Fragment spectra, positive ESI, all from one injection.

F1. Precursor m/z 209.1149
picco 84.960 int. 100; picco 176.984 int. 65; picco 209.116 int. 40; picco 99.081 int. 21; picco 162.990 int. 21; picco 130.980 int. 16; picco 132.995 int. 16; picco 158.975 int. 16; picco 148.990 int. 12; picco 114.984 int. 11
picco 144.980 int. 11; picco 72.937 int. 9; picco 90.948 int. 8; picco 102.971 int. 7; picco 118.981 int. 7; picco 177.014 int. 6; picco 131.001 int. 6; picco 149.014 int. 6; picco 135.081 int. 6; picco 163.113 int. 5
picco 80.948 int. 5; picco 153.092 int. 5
The ion is C10H18NaO3+. Another ion of the same compound would help confirm this. Some main peaks are unassigned, so the spectrum may be mixed. The spectrum may be mixed. Retention 673 s. Energy setting: 32.

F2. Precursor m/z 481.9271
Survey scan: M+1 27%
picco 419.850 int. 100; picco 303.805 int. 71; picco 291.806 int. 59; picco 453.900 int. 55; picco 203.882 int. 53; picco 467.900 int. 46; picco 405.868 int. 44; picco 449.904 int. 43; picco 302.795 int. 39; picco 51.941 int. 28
Reads as inorganic or metal-containing ion. Retention 673 s. Energy setting: 32.

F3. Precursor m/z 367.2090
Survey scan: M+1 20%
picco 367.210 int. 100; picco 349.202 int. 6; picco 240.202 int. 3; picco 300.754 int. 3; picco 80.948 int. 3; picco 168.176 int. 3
Best ion formula, uncertain: C18H32NaO6+. A better scan would help confirm this. Retention 674 s. Energy setting: 32.

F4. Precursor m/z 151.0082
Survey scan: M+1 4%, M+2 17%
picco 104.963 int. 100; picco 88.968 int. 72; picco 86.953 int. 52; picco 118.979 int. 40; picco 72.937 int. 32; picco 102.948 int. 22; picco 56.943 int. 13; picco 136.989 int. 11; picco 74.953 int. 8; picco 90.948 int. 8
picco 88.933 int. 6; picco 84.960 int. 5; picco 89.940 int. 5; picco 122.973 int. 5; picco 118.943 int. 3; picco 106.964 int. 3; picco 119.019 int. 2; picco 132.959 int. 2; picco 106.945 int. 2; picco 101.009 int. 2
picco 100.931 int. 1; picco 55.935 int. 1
Reads as inorganic or metal-containing ion. Retention 672 s. Energy setting: 32.

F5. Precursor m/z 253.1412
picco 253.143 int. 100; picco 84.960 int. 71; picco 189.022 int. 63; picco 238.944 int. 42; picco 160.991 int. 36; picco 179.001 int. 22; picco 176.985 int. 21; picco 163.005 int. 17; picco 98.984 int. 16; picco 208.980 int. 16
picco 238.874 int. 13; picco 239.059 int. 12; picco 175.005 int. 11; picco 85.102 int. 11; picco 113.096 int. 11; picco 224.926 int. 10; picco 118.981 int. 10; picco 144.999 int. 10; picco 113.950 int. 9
Reads as inorganic or metal-containing ion. A better scan would help confirm this. The spectrum may be mixed. Retention 673 s. Energy setting: 32.

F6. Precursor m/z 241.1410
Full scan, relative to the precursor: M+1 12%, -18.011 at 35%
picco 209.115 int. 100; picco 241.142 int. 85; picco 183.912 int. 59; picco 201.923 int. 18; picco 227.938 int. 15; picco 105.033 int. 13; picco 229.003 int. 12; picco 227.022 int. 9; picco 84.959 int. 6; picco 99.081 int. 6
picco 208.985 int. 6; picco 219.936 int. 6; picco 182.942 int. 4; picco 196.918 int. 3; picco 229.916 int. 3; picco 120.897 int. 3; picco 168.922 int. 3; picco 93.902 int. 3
Neutral losses: CH4O to 209.115. Small ions: 99.081 C6H11O+. No confident formula. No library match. Retention 672 s. Energy setting: 32.

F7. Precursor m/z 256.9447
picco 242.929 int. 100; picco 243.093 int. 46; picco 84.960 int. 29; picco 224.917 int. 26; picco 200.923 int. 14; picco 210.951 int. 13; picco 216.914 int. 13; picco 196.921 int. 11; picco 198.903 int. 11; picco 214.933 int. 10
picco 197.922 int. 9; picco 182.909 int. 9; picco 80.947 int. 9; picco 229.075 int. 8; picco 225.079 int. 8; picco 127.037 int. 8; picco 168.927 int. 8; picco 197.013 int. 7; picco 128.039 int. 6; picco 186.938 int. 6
Reads as inorganic or metal-containing ion. The spectrum may be mixed. Retention 673 s. Energy setting: 32.

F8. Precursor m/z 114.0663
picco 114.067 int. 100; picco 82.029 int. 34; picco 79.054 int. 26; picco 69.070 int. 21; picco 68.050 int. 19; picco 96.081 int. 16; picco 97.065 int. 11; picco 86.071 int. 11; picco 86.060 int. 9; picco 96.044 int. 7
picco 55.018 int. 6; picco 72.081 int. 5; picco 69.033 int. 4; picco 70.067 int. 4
The ion is C4H8N3O+. The spectrum may be mixed. Retention 675 s. Energy setting: 32.

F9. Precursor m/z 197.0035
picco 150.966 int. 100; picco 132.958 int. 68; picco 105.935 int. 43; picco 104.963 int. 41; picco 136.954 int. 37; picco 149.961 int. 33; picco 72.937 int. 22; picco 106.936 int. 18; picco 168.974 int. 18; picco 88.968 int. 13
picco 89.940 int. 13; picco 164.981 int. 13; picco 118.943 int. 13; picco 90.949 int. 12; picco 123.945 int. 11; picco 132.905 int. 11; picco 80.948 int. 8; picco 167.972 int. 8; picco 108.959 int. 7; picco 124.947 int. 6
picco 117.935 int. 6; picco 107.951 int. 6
Reads as inorganic or metal-containing ion. The spectrum may be mixed. Retention 672 s. Energy setting: 32.

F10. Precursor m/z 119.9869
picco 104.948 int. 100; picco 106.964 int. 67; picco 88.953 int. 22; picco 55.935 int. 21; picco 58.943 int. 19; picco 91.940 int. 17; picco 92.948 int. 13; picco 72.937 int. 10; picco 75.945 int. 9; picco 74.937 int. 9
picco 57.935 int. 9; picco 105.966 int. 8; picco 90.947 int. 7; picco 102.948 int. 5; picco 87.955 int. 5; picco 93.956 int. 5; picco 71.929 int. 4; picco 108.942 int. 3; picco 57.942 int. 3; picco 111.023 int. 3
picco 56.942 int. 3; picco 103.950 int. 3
Reads as inorganic or metal-containing ion. The spectrum may be mixed. Retention 675 s. Energy setting: 32.

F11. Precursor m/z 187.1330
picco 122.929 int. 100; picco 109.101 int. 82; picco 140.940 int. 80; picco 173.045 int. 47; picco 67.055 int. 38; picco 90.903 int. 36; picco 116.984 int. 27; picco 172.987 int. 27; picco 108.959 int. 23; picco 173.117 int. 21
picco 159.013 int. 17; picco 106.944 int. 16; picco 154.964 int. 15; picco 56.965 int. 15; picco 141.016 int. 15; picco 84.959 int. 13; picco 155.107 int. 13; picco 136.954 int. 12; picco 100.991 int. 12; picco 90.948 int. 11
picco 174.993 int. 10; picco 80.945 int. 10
Best ion formula, uncertain: C10H19O3+. Some main peaks are unassigned, so the spectrum may be mixed. The spectrum may be mixed. Retention 673 s. Energy setting: 32.

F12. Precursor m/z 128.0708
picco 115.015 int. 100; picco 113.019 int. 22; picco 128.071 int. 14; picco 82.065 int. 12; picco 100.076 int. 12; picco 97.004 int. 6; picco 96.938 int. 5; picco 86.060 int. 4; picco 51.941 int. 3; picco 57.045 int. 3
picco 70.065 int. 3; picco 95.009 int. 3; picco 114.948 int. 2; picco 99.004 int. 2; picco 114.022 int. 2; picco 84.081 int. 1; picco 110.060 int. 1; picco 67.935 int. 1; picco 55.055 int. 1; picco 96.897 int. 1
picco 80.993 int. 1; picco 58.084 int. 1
The ion is C6H10NO2+. A better scan would help confirm this. Some main peaks are unassigned, so the spectrum may be mixed. The spectrum may be mixed. Retention 673 s. Energy setting: 32.

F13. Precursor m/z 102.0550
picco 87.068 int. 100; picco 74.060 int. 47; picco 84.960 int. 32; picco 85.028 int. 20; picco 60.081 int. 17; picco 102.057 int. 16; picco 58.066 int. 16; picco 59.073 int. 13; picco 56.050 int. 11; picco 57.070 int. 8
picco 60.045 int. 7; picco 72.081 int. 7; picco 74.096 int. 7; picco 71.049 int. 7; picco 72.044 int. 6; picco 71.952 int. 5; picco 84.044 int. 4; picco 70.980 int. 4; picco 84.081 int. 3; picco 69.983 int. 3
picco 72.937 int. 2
Ion C4H8NO2+, likely [M+H]+ of C4H7NO2; structure open. The spectrum may be mixed. Retention 673 s. Energy setting: 32.

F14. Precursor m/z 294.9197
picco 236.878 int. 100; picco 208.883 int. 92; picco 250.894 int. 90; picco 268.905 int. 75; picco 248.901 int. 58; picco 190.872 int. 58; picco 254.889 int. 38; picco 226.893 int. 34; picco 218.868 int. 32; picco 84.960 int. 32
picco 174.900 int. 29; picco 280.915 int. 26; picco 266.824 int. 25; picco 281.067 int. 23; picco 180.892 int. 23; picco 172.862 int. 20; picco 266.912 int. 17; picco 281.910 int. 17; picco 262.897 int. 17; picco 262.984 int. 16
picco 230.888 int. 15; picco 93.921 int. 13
Reads as inorganic or metal-containing ion. The spectrum may be mixed. Retention 674 s. Energy setting: 32.

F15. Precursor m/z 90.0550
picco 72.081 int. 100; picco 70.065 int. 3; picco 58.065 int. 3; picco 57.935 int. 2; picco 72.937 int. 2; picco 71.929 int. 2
Best ion formula, uncertain: C3H8NO2+. Some main peaks are unassigned, so the spectrum may be mixed. The spectrum may be mixed. Retention 673 s. Energy setting: 32.

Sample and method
Organism: Homo sapiens
Mass spectrometer: Thermo Q Exactive HF-X Orbitrap
Study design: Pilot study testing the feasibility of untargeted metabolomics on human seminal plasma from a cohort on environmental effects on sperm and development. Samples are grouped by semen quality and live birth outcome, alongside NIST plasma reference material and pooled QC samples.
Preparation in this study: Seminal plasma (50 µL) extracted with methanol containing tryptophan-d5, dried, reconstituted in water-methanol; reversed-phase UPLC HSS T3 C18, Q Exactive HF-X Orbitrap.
Run details: material: NIST SRM 1950 blood plasma; run type: standard; chromatography: Reversed phase; Acquity UPLC HSS T3 C18 (100 x 2.1mm, 1.8um)
Study: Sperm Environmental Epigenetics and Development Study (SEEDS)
